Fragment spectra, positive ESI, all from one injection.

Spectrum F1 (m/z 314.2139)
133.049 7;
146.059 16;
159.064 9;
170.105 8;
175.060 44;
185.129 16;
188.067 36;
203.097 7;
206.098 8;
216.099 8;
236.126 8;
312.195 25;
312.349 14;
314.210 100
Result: Ion formula probably C20H28NO2+. This scan alone may not settle the call. RT 7.1 min.

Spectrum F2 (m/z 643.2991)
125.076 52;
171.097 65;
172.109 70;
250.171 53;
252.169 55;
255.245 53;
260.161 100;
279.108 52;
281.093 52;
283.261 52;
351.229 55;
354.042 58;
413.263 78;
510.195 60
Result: Ion formula probably C33H50NaO7P2+. Another ion of the same compound would help confirm this. (p = 0.54). RT 7.2 min.
Peak assignments: 283.261: C18H35O2+

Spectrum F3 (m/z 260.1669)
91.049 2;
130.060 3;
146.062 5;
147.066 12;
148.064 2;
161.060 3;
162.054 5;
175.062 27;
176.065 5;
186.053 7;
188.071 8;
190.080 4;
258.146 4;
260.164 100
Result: Ion C16H22NO2+, likely [M+H]+ of C16H21NO2; structure open. (p = 0.75). RT 7.3 min.
Peak assignments: 146.062: C9H8NO+; 161.060: C10H9O2+; 162.054: C9H8NO2+; 188.071: C11H10NO2+; 260.164: C16H22NO2+ (precursor)
Chance of each structure for C16H21NO2 [M+H]+: 2-heptyl-3-hydroxy-4(1H)-Quinolone, CCCCCCCc1nc2ccccc2c(O)c1O 37%; not listed 63%

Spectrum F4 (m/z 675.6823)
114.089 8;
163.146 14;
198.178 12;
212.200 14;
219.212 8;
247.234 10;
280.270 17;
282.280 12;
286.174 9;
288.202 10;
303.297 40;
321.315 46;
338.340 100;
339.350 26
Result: Ion formula probably C44H87N2O2+. This scan alone may not settle the call. (p = 0.86). RT 7.3 min.
Peak assignments: 114.089: C6H12NO+; 163.146: C7H19N2O2+; 212.200: C13H26NO+; 219.212: C16H27+; 282.280: C18H36NO+; 321.315: C22H41O+; 338.340: C22H44NO+

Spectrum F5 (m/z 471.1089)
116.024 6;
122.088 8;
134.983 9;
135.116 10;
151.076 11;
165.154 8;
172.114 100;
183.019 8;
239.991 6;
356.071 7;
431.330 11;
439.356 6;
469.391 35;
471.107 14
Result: Ion formula probably C26H16N4NaO4+. Another ion of the same compound would help confirm this. Some main peaks are unassigned, so the spectrum may be mixed. RT 7.4 min.

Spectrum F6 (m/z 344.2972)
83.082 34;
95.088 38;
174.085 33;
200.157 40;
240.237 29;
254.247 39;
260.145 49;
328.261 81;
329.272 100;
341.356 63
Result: Ion formula probably C23H38NO+. This scan alone may not settle the call. (p = 0.75). RT 7.4 min.
Peak assignments: 254.247: C16H32NO+; 328.261: C22H34NO+

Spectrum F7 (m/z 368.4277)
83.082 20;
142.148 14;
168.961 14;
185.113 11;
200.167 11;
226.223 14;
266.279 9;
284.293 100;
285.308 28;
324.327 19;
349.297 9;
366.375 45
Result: Ion formula probably C25H54N+. This scan alone may not settle the call. RT 7.5 min.

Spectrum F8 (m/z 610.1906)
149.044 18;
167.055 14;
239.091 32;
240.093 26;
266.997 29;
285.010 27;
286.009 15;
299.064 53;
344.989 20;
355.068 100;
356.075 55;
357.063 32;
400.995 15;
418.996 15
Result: Likely siloxane background ion. This scan alone may not settle the call. (p = 0.86). RT 7.5 min.

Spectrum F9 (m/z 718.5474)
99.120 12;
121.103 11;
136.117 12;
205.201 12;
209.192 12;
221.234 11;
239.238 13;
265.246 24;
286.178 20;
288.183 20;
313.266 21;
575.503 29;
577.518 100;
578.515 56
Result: Ion formula probably C39H77NO8P+. This scan alone may not settle the call. (p = 0.77). RT 7.7 min.
Peak assignments: 209.192: C14H25O+; 239.238: C16H31O+; 288.183: C14H26NO5+; 575.503: C37H67O4+; 577.518: C37H69O4+; 578.515: C36H68NO4+

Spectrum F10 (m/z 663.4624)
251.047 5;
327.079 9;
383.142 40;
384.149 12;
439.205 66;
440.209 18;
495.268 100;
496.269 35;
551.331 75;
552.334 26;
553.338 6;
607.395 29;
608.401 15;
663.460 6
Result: Ion formula probably C42H64O4P+. This scan alone may not settle the call. (p = 0.53). RT 7.8 min.
Peak assignments: 383.142: C22H24O4P+; 439.205: C26H32O4P+; 495.268: C30H40O4P+; 551.331: C34H48O4P+; 607.395: C38H56O4P+; 663.460: C42H64O4P+ (precursor)
Chance of each structure for C42H63O4P [M+H]+: Tris(2,4-di-tert-butylphenyl)phosphate, CC(C)(C)c1ccc(OP(=O)(Oc2ccc(C(C)(C)C)cc2C(C)(C)C)Oc2ccc(C(C)(C)C)cc2C(C)(C)C)c(C(C)(C)C)c1 39%; not listed 61%

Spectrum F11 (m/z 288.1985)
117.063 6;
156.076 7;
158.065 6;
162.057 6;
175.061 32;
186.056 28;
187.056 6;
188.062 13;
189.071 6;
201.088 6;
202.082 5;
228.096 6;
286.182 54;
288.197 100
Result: Ion formula probably C18H26NO2+. This scan alone may not settle the call. RT 8.0 min.

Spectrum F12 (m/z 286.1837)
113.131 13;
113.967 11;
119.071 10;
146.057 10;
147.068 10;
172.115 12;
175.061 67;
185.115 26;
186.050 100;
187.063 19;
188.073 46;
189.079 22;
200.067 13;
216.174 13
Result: Ion formula probably C18H24NO2+. This scan alone may not settle the call. (p = 0.89). RT 8.0 min.
Peak assignments: 113.131: C8H17+; 188.073: C11H10NO2+; 216.174: C15H22N+
Chance of each structure for C18H23NO2 [M+H]+: 1-hydroxy-2-(non-1-en-1-yl)quinolin-4-one, CCCCCCCC=Cc1cc(=O)c2ccccc2n1O 12%; CCCCCCCC=Cc1[nH]c2ccccc2c(=O)c1O (in silico) 6%; 3-(3-cyclohexylpropyl)-4-hydroxy-1H-quinolin-2-one, O=c1[nH]c2ccccc2c(O)c1CCCC1CCCCC1 3%; not listed 79%

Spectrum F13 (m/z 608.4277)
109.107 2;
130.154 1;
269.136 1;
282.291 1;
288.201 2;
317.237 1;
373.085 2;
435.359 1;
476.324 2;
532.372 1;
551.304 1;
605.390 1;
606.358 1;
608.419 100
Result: Ion formula probably C36H60NNaO3P+. Another ion of the same compound would help confirm this. RT 8.3 min.

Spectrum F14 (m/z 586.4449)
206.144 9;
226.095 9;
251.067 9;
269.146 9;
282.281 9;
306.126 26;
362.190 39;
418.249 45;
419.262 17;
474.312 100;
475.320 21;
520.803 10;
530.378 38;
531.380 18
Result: Ion C36H61NO3P+, likely [M+H]+ of C36H60NO3P; structure open. (p = 0.80). RT 8.3 min.
Peak assignments: 362.190: C20H29NO3P+; 418.249: C24H37NO3P+; 474.312: C28H45NO3P+; 530.378: C32H53NO3P+
Chance of each structure for C36H60NO3P [M+H]+: CCCCN(CCCC)P(=O)(Oc1ccc(C(C)(C)C)cc1C(C)(C)C)Oc1ccc(C(C)(C)C)cc1C(C)(C)C (in silico) 11%; CC(C)(C)c1cc(C(C)(C)C)c(OP(N)(=O)Oc2c(C(C)(C)C)cc(C(C)(C)C)cc2C(C)(C)C)c(C(C)(C)C)c1 (in silico) 3%; not listed 86%

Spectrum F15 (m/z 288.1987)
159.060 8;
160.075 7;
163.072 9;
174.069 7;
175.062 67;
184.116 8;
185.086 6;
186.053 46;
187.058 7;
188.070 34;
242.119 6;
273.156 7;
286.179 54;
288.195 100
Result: Reads as calcium adduct ion (CaC17H30N+). (p = 0.56). RT 8.3 min.

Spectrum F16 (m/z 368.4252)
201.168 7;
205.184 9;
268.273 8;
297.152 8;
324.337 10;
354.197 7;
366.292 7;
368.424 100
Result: Ion formula probably C25H54N+. RT 8.3 min.

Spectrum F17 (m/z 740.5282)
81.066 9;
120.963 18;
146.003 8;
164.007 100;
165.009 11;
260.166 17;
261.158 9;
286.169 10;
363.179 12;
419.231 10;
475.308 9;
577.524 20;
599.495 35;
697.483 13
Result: Ion formula probably C39H76NNaO8P+. This scan alone may not settle the call. (p = 0.73). RT 8.4 min.
Peak assignments: 164.007: C2H8NNaO4P+; 260.166: C16H22NO2+; 261.158: C11H27NaO3P+; 577.524: C37H69O4+; 697.483: C37H71NaO8P+

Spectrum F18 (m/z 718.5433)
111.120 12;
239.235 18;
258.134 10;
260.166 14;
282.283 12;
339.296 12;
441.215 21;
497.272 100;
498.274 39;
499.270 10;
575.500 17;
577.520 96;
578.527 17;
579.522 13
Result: Ion formula probably C39H77NO8P+. Some main peaks are unassigned, so the spectrum may be mixed. RT 8.5 min.

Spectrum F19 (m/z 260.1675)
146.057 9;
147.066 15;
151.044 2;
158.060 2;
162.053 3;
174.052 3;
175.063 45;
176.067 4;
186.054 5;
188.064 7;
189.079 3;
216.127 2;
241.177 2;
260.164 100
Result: Ion C16H22NO2+, likely [M+H]+ of C16H21NO2; structure open. (p = 0.74). RT 8.5 min.
Peak assignments: 158.060: C10H8NO+; 162.053: C9H8NO2+; 260.164: C16H22NO2+ (precursor)
Chance of each structure for C16H21NO2 [M+H]+: 2-heptyl-3-hydroxy-4(1H)-Quinolone, CCCCCCCc1nc2ccccc2c(O)c1O 24%; not listed 76%

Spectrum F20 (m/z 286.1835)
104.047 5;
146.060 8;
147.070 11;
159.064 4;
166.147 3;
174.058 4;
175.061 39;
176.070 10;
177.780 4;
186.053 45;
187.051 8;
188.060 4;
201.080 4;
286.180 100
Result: Ion formula probably C18H24NO2+. This scan alone may not settle the call. (p = 0.80). RT 8.5 min.
Peak assignments: 146.060: C9H8NO+; 176.070: C10H10NO2+; 186.053: C11H8NO2+; 286.180: C18H24NO2+ (precursor)

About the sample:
Species: Pseudomonas aeruginosa
MS platform: microTOF LC
Strain: PA14
Extract: ethyl acetate/methanol
Genotype: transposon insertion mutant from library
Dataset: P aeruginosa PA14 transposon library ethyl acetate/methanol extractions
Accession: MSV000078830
